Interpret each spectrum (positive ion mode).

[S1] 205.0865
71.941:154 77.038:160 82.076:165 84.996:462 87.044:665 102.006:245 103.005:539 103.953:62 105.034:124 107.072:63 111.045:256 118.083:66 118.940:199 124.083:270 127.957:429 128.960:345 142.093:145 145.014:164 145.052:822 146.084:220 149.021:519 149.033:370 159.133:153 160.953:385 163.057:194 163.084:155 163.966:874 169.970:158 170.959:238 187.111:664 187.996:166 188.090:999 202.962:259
Ion formula probably C12H13O3+. This spectrum alone may not be enough to confirm it. Some main peaks are unassigned, so the spectrum may be mixed. Eluted at 4.9 min.

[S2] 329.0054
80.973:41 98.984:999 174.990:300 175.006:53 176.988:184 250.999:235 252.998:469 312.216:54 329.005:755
Ion formula probably C9H19Cl3O4P+. What was isolated is the M+2 isotope of that ion. Eluted at 5.0 min.

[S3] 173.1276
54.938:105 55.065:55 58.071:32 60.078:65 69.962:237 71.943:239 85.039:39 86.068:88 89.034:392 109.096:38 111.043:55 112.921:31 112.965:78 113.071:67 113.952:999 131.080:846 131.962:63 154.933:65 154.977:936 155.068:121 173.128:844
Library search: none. Formula: undetermined. Mass differences fit C3H6 to 131.080. Fragments with one fitting formula: 113.071 C5H9N2O+. Eluted at 5.1 min.

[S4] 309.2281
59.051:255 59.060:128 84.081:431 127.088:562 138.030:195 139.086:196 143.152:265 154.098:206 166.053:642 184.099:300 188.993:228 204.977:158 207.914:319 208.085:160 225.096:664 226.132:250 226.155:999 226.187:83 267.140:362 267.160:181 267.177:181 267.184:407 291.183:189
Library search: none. Formula: undetermined. Fragments with one fitting formula: 84.081 C5H10N+, 59.060 C2H7N2+. Possible markers: 84.081 (lysine or pipecolate immonium). Eluted at 5.1 min.

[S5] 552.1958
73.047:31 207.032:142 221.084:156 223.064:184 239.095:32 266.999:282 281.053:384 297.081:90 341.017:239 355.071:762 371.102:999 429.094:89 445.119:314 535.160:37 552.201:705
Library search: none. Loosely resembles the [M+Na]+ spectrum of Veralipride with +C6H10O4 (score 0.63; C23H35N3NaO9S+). Formula: undetermined. Eluted at 5.4 min.

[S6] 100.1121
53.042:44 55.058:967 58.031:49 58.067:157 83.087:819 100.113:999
Composition C6H14N+; not identified further. A better scan would help confirm this. Eluted at 5.7 min.

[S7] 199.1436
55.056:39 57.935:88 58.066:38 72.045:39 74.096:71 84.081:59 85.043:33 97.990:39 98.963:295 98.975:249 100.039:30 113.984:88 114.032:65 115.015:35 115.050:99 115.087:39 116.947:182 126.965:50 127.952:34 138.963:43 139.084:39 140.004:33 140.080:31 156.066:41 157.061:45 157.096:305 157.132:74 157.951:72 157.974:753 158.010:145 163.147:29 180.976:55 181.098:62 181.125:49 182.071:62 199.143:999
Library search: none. Formula: undetermined. Mass differences fit C3H6 to 157.096. Fragments with one fitting formula: 115.050 C4H7N2O2+, 84.081 C5H10N+, 74.096 C4H12N+. Eluted at 5.7 min.

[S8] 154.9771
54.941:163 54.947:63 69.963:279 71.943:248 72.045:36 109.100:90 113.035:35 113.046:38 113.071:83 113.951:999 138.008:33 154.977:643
Reads as inorganic or metal-containing ion. Eluted at 5.8 min.

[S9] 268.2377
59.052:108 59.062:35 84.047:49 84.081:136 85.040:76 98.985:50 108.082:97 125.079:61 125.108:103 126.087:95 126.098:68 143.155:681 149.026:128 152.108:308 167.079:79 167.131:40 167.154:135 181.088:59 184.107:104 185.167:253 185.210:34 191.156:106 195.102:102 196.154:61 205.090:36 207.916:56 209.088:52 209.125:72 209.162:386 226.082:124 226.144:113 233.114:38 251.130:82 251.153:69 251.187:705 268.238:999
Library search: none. Formula: undetermined. Fragments with one fitting formula: 167.154 C10H19N2+, 143.155 C8H19N2+, 125.108 C7H13N2+, 85.040 C3H5N2O+, 84.081 C5H10N+. Possible markers: 84.081 (lysine or pipecolate immonium). Eluted at 5.8 min.

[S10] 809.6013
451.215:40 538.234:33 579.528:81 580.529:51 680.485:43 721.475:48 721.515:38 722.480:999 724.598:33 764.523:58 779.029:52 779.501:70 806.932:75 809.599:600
Composition C42H86N2O10P+; not identified further. This ion alone may not settle the call. Eluted at 6.3 min.

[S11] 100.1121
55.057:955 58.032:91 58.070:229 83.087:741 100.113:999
Composition C6H14N+; not identified further. A better scan would help confirm this. Eluted at 6.4 min.

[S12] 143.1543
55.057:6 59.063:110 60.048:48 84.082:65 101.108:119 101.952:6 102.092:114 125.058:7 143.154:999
Ion formula probably C8H19N2+. This ion alone may not settle the call. Eluted at 6.5 min.

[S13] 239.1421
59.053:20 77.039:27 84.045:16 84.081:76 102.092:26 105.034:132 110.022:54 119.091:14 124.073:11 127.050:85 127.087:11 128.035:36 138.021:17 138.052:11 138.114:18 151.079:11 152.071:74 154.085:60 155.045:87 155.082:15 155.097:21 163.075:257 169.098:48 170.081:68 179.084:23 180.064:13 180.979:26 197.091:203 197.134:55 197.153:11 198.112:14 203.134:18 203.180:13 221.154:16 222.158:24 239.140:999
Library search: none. Formula: undetermined. Fragments with one fitting formula: 77.039 C6H5+. Eluted at 6.5 min.

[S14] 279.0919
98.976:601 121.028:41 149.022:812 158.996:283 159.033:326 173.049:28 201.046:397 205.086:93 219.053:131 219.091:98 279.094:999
Composition C18H16OP+; not identified further. Some main peaks are unassigned, so the spectrum may be mixed. Eluted at 6.6 min.

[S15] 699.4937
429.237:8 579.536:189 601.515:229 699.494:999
Ion C37H73NaO8P+, likely [M+Na]+ of C37H73O8P; structure open. Likely class: Glycerophospholipids. Eluted at 6.8 min.
Peak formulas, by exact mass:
- 601.515 = C37H70NaO4+ (loss of H3PO4)
- 699.494 = C37H73NaO8P+ (precursor)

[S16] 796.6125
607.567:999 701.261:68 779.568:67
A weak lead: PC O-38:5, C46H84NO7P, [M+H]+. What was isolated is the M+2 isotope of that ion. Eluted at 6.9 min.

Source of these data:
Study organism: Homo sapiens
Dataset: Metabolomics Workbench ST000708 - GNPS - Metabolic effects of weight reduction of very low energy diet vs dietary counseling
